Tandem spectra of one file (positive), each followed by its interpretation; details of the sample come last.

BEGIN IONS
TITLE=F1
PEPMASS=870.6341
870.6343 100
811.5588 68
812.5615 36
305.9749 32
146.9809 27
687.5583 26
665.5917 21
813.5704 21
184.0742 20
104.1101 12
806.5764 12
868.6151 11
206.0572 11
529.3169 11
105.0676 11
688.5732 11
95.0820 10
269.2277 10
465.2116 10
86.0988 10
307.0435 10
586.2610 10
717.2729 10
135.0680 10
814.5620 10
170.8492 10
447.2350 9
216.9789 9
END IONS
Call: Mass differences fit C3H9N to 811.5588. Main product ions: 812.5615 C46H80NNaO7P+, 811.5588 C47H81NaO7P+, 688.5732 C41H80NNaO3P+, 269.2277 C20H29+, 146.9809 C2H5NaO4P+. Ion formula probably C50H90NNaO7P+. Likely class: Glycerophospholipids. Estimated probability 0.57. Retention time: 9.0 min.

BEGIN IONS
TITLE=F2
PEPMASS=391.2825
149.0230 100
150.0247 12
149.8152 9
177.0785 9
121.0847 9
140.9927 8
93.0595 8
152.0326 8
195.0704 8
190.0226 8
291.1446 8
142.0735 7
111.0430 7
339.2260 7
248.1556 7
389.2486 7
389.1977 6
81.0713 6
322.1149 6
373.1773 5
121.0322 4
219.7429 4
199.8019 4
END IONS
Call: [M+H]+ of C24H38O4; a weak lead is Dioctyl Phthalate, CCCCCCCCOC(=O)c1ccccc1C(=O)OCCCCCCCC or something close to it. Likely class: Benzene and substituted derivatives. Estimated probability 0.67. Retention time: 9.8 min.
Candidates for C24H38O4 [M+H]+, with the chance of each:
- 0.04 Dioctyl Phthalate, CCCCCCCCOC(=O)c1ccccc1C(=O)OCCCCCCCC
- 0.04 1-O-ethyl 2-O-tetradecyl benzene-1,2-dicarboxylate, CCCCCCCCCCCCCCOC(=O)c1ccccc1C(=O)OCC
- 0.04 2-O-octan-3-yl 1-O-octyl benzene-1,2-dicarboxylate, CCCCCCCCOC(=O)c1ccccc1C(=O)OC(CC)CCCCC
- 0.88 not listed

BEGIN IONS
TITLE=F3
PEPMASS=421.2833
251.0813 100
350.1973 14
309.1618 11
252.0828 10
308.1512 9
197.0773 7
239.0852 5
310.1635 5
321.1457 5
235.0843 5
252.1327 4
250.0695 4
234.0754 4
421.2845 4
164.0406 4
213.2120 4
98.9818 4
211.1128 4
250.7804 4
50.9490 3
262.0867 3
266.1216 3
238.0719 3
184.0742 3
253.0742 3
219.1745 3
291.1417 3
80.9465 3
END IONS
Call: Assigned ions: 309.1618 C19H21N2O2+, 251.0813 C15H11N2O2+. C27H37N2O2+; most likely C27H36N2O2 as [M+H]+. No structure assigned. Likely class: Anthracenes. Estimated probability 0.81. Retention time: 10.3 min.
Candidates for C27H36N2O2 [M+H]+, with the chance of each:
- 0.38 1-(2-ethylhexylamino)-4-(pentylamino)anthracene-9,10-dione, CCCCCNc1ccc(NCC(CC)CCCC)c2c1C(=O)c1ccccc1C2=O
- 0.21 CCCCC(CC)CNc1ccc(NCCC(C)C)c2c1C(=O)c1ccccc1C2=O
- 0.41 not listed

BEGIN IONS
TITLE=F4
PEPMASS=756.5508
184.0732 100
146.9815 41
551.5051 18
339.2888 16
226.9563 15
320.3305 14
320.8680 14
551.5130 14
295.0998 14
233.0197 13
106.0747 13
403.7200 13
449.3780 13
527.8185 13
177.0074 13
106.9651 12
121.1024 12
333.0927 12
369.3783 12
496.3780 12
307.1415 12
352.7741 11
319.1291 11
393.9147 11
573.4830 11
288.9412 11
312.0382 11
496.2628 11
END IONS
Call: Peaks explained: 551.5051 C35H67O4+, 496.3780 C25H55NO6P+, 339.2888 C21H39O3+, 320.3305 C22H42N+, 319.1291 C14H24O6P+, 233.0197 C8H10O6P+. Likely the lipid PC 34:3 (C42H78NO8P, [M+H]+). Estimated probability 0.74. Retention time: 10.7 min.

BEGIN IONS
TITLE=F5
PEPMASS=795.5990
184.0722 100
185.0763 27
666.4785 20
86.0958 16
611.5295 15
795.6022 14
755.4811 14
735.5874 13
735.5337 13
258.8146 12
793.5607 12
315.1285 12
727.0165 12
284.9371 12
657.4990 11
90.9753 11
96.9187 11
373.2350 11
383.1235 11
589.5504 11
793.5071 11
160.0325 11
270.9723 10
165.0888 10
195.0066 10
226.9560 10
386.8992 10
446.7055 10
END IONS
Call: Fragment formulas: 735.5337 C43H76O7P+, 657.4990 C36H70N2O6P+, 86.0958 C5H12N+. Ion formula probably C45H84N2O7P+. Retention time: 10.8 min.

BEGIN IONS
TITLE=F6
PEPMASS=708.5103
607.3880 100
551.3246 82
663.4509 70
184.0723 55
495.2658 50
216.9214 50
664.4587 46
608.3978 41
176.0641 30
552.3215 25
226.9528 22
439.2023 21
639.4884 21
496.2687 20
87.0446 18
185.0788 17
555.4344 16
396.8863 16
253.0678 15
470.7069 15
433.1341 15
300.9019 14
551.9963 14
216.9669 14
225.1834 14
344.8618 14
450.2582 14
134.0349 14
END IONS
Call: Mass differences fit C2H7N to 663.4509. Small ions: 87.0446 C4H7O2+. Retention time: 12.6 min.

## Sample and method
Sample origin: Homo sapiens
Instrument: maXis
Study design: Cross-sectional and some longitudinal sputum samples from adult patients were profiled by untargeted LC-MS/MS to relate sputum metabolome to disease severity and microbiome. Samples were extracted with ethyl acetate/methanol and with ethanol.
Material: sputum
Method: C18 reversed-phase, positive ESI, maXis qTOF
Title: Cross Sectional CF Sputum Samples
Repository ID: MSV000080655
